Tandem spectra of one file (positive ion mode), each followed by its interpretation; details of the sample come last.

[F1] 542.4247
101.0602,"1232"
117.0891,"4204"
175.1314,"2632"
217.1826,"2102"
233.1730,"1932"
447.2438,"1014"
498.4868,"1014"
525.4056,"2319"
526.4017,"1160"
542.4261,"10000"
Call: Best ion formula, uncertain: C27H60NO9+. Another ion of the same compound would help confirm this. It comes off at 427 s.

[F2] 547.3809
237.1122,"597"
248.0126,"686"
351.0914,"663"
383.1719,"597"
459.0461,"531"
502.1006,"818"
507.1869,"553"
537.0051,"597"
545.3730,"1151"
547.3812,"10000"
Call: Best ion formula, uncertain: C27H56NaO9+. Another ion of the same compound would help confirm this. It comes off at 430 s.

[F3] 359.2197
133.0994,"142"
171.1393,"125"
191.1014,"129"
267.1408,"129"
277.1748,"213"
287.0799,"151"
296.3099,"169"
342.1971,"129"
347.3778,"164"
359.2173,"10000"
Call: Best ion formula, uncertain: C20H32NaO4+. A better scan would help confirm this. It comes off at 431 s.

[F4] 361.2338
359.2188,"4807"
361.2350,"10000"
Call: Best ion formula, uncertain: C20H34NaO4+. It comes off at 432 s.

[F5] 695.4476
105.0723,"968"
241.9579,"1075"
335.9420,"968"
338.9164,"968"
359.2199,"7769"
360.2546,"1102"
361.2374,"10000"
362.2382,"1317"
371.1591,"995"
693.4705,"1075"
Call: Best ion formula, uncertain: C40H64NaO8+. A better scan would help confirm this. Estimated probability 0.79. It comes off at 432 s.
Peaks: 361.2374 = C22H33O4+

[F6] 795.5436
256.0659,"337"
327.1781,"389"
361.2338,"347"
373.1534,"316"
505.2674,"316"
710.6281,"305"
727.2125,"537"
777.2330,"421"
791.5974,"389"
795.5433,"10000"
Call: Best ion formula, uncertain: C39H80NaO14+. Another ion of the same compound would help confirm this. It comes off at 432 s.

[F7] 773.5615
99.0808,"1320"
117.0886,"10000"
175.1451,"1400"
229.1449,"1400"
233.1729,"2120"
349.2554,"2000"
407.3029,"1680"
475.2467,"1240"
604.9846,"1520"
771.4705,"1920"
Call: Best ion formula, uncertain: C39H81O14+. A better scan would help confirm this. Some main peaks are unassigned, so the spectrum may be mixed. It comes off at 435 s.

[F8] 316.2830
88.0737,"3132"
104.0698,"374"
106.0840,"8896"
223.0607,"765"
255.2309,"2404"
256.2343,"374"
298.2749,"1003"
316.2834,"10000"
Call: Ion formula C18H38NO3+; adduct and structure open. A better scan would help confirm this. It comes off at 436 s.

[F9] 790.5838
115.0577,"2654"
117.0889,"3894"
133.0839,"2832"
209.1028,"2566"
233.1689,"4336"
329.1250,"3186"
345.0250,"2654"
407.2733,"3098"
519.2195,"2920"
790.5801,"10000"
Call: Best ion formula, uncertain: C39H84NO14+. Another ion of the same compound would help confirm this. Some main peaks are unassigned, so the spectrum may be mixed. It comes off at 437 s.

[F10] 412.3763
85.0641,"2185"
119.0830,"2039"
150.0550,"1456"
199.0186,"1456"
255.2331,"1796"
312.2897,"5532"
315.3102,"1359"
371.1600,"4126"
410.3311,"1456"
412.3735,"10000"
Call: Best ion formula, uncertain: C25H50NO3+. A better scan would help confirm this. It comes off at 447 s.

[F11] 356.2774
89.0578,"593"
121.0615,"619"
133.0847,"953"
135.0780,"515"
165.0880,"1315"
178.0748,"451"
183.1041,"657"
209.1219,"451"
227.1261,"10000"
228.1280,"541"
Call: Best ion formula, uncertain: C20H38NO4+. A better scan would help confirm this. Estimated probability 0.88. It comes off at 448 s.
Peaks: 227.1261 = C12H19O4+ loss of C8H19N

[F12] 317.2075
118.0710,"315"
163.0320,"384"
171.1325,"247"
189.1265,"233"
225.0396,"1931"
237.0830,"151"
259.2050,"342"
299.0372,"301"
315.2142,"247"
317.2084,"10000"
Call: Ion formula C18H30NaO3+; adduct and structure open. Another ion of the same compound would help confirm this. It comes off at 449 s.

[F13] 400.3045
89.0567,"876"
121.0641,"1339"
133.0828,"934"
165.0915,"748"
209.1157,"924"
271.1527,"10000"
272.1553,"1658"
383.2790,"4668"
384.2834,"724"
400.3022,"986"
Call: Tentatively Triton X-45(n=4), CC(C)(C)CC(C)(C)c1ccc(OCCOCCOCCOCCO)cc1 (C22H38O5, [M+NH4]+). Class: Benzene and substituted derivatives. Estimated probability 0.67. It comes off at 450 s.
Candidates for C22H38O5 [M+NH4]+, with the chance of each: Triton X-45(n=4), CC(C)(C)CC(C)(C)c1ccc(OCCOCCOCCOCCO)cc1, p=0.67; CCCCCC(C)(C)c1ccc(OCCOCCOCCOCCO)cc1, p=0.03; something else, p=0.30
Peaks: 121.0641 = C8H9O+; 165.0915 = C10H13O2+; 209.1157 = C12H17O3+ loss of C10H25NO2; 271.1527 = C14H23O5+ loss of C8H19N; 383.2790 = C22H39O5+ loss of NH3; 400.3022 = C22H42NO5+ (precursor)

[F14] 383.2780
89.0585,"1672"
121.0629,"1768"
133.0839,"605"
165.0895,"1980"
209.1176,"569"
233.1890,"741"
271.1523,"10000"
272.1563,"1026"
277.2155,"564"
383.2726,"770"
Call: Tentatively Triton X-45(n=4), CC(C)(C)CC(C)(C)c1ccc(OCCOCCOCCOCCO)cc1 (C22H38O5, [M+H]+). Class: Benzene and substituted derivatives. Estimated probability 0.69. It comes off at 451 s.
Candidates for C22H38O5 [M+H]+, with the chance of each: Triton X-45(n=4), CC(C)(C)CC(C)(C)c1ccc(OCCOCCOCCOCCO)cc1, p=0.69; CCCCCC(C)(C)c1ccc(OCCOCCOCCOCCO)cc1, p=0.04; something else, p=0.27
Peaks: 165.0895 = C10H13O2+; 209.1176 = C12H17O3+ loss of C10H22O2; 233.1890 = C16H25O+ loss of C6H14O4; 271.1523 = C14H23O5+ loss of C8H16; 277.2155 = C18H29O2+ loss of C4H10O3

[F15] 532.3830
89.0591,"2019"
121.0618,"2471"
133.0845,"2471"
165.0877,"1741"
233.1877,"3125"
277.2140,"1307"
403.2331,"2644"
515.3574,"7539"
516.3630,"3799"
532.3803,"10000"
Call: [M+NH4]+ of C28H50O8, probably CC(C)(C)CC(C)(C)c1ccc(OCCOCCOCCOCCOCCOCCOCCO)cc1. Class: Benzene and substituted derivatives. Estimated probability 0.74. It comes off at 454 s.
Candidates for C28H50O8 [M+NH4]+, with the chance of each: CC(C)(C)CC(C)(C)c1ccc(OCCOCCOCCOCCOCCOCCOCCO)cc1, p=0.74; CCCCCC(C)(C)c1ccc(OCCOCCOCCOCCOCCOCCOCCO)cc1, p=0.04; something else, p=0.22
Peaks: 233.1877 = C16H25O+; 277.2140 = C18H29O2+; 403.2331 = C20H35O8+ loss of C8H19N; 515.3574 = C28H51O8+ loss of NH3; 532.3803 = C28H54NO8+ (precursor)

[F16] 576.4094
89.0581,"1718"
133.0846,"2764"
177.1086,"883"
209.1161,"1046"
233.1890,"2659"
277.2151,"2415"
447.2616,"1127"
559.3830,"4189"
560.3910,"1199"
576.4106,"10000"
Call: Tentatively Anapoe-X-114, CC(C)(C)CC(C)(C)c1ccc(OCCOCCOCCOCCOCCOCCOCCOCCO)cc1 (C30H54O9, [M+NH4]+). Estimated probability 0.55. It comes off at 454 s.
Candidates for C30H54O9 [M+NH4]+, with the chance of each: Anapoe-X-114, CC(C)(C)CC(C)(C)c1ccc(OCCOCCOCCOCCOCCOCCOCCOCCO)cc1, p=0.55; CCCCCCCCc1ccc(OCCOCCOCCOCCOCCOCCOCCOCCO)cc1, p=0.04; something else, p=0.41
Peaks: 89.0581 = C4H9O2+; 133.0846 = C6H13O3+; 209.1161 = C12H17O3+; 233.1890 = C16H25O+; 277.2151 = C18H29O2+; 559.3830 = C30H55O9+ loss of NH3; 576.4106 = C30H58NO9+ (precursor)

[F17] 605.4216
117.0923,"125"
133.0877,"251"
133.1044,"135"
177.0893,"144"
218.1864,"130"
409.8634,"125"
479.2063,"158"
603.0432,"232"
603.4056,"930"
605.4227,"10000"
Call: Best ion formula, uncertain: C30H62NaO10+. It comes off at 456 s.

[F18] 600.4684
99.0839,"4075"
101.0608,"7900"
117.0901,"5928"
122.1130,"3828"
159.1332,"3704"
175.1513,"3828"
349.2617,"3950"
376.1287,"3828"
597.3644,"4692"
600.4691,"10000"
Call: Best ion formula, uncertain: C30H66NO10+. A better scan would help confirm this. Some main peaks are unassigned, so the spectrum may be mixed. It comes off at 458 s.

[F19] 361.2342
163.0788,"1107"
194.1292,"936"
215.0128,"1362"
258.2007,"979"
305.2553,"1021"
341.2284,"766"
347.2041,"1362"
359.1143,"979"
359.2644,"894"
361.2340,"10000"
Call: Best ion formula, uncertain: C20H34NaO4+. A better scan would help confirm this. It comes off at 459 s.

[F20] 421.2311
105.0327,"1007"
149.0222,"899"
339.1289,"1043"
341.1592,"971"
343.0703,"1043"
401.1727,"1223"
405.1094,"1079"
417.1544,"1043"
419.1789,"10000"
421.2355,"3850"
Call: Best ion formula, uncertain: C18H39NaO7P+. A better scan would help confirm this. Some main peaks are unassigned, so the spectrum may be mixed. It comes off at 460 s.

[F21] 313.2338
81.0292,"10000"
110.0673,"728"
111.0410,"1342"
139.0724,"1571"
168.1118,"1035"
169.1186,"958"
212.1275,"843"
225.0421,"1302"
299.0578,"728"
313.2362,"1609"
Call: Best ion formula, uncertain: C16H34NaO4+. Another ion of the same compound would help confirm this. Some main peaks are unassigned, so the spectrum may be mixed. It comes off at 463 s.

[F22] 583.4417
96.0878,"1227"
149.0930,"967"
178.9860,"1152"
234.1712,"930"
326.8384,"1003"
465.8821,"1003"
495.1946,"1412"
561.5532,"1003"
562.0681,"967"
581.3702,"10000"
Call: Best ion formula, uncertain: C30H63O10+. A better scan would help confirm this. Some main peaks are unassigned, so the spectrum may be mixed. It comes off at 463 s.

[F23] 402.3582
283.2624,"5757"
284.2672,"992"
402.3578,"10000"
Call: Best ion formula, uncertain: C23H48NO4+. Estimated probability 0.59. It comes off at 466 s.
Peaks: 283.2624 = C18H35O2+ loss of C5H13NO2; 402.3578 = C23H48NO4+ (precursor)

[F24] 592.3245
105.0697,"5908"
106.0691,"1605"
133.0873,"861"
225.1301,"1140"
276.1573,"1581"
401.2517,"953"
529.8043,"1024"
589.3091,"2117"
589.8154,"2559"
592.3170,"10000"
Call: Small ions: 105.0697 C8H9+. No formula scored well. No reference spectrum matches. It comes off at 466 s.

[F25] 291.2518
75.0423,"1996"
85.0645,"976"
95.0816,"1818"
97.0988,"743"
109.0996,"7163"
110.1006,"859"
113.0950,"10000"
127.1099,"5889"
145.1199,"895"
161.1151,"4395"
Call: [M+H]+ of C16H34O4; a weak lead is Luperox 101, CC(C)(C)OOC(C)(C)CCC(C)(C)OOC(C)(C)C or something close to it. A better scan would help confirm this. Estimated probability 0.70. It comes off at 470 s.
Candidates for C16H34O4 [M+H]+, with the chance of each: Luperox 101, CC(C)(C)OOC(C)(C)CCC(C)(C)OOC(C)(C)C, p=0.29; something else, p=0.71
Peaks: 85.0645 = C5H9O+; 109.0996 = C8H13+ loss of C8H22O4; 113.0950 = C7H13O+ loss of C9H22O3

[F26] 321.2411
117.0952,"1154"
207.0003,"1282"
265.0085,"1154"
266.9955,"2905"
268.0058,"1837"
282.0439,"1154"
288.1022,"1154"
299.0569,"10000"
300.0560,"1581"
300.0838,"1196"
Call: Best ion formula, uncertain: C20H33O3+. A better scan would help confirm this. Some main peaks are unassigned, so the spectrum may be mixed. It comes off at 472 s.

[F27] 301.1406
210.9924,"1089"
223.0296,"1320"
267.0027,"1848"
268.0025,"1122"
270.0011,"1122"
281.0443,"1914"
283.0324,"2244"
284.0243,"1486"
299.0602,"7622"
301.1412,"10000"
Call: Best ion formula, uncertain: C16H22NaO4+. A better scan would help confirm this. Some main peaks are unassigned, so the spectrum may be mixed. It comes off at 473 s.

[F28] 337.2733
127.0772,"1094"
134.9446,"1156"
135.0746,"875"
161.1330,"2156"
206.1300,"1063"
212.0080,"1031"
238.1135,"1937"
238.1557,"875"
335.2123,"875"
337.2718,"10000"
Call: Best ion formula, uncertain: C21H37O3+. May be an in-source fragment. It comes off at 474 s.

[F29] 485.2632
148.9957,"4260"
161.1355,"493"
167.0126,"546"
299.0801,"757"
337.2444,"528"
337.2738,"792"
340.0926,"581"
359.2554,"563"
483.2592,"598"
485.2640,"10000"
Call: [M+Na]+ of C23H43O7P; probably CCCCCC=CCC=CCCCCCCCC(=O)OCC(O)COP(=O)(O)OCC or a near isomer. Estimated probability 0.71. It comes off at 474 s.
Candidates for C23H43O7P [M+Na]+, with the chance of each: CCCCCC=CCC=CCCCCCCCC(=O)OCC(O)COP(=O)(O)OCC, p=0.71; something else, p=0.29
Peaks: 148.9957 = C2H7NaO4P+; 337.2738 = C21H37O3+ loss of C2H6NaO4P; 359.2554 = C21H36NaO3+ loss of C2H7O4P

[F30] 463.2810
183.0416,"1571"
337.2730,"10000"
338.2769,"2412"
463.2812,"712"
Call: [M+H]+ of C23H43O7P; a weak lead is CCCCCC=CCC=CCCCCCCCC(=O)OCC(O)COP(=O)(O)OCC or something close to it. Class: Glycerophospholipids. Estimated probability 0.50. It comes off at 475 s.
Candidates for C23H43O7P [M+H]+, with the chance of each: CCCCCC=CCC=CCCCCCCCC(=O)OCC(O)COP(=O)(O)OCC, p=0.50; CCCCCC=CCC=CCCCCCCCC(=O)OCC(O)COP(=O)(OC)OC (in silico), p=0.04; CCCCCC=CCC=CCCCCCCCC(=O)OC(CO)COP(=O)(O)OCC (in silico), p=0.03; something else, p=0.43
Peaks: 183.0416 = C5H12O5P+; 337.2730 = C21H37O3+ loss of C2H7O4P; 463.2812 = C23H44O7P+ (precursor)

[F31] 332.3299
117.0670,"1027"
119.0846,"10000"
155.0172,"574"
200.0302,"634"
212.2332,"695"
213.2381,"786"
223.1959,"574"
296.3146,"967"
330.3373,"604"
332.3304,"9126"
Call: Best ion formula, uncertain: C23H42N+. A better scan would help confirm this. Estimated probability 0.82. It comes off at 476 s.
Candidates for C23H42N [M]+, with the chance of each: dodecyl-[(4-ethylphenyl)methyl]-dimethylazanium, CCCCCCCCCCCC[N+](C)(C)Cc1ccc(CC)cc1, p=0.14; something else, p=0.86
Peaks: 119.0846 = C9H11+; 332.3304 = C23H42N+ (precursor)

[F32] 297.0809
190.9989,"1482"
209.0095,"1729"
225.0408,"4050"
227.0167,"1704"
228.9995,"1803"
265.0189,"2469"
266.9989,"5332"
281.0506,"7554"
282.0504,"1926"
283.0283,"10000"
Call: Best ion formula, uncertain: C21H14P+. May be an in-source fragment. Some main peaks are unassigned, so the spectrum may be mixed. It comes off at 478 s.

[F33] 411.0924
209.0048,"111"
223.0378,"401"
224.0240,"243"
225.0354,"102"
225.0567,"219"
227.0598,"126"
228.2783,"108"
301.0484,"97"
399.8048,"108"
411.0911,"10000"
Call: Best ion formula, uncertain: C22H16N2NaO5+. A better scan would help confirm this. Estimated probability 0.67. It comes off at 479 s.

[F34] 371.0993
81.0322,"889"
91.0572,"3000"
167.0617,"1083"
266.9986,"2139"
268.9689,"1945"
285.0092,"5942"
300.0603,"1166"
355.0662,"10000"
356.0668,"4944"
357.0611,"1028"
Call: Likely siloxane background ion. Estimated probability 0.95. It comes off at 479 s.

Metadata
Species: Citrus sinensis
Acquired on: maXis 4G
Preparation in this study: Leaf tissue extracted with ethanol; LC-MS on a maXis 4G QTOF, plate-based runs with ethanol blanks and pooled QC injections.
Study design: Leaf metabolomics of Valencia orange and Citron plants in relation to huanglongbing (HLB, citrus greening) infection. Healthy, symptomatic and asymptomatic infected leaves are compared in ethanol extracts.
Strain: Valencia orange
Material: leaf
Extract: ethanol
Project: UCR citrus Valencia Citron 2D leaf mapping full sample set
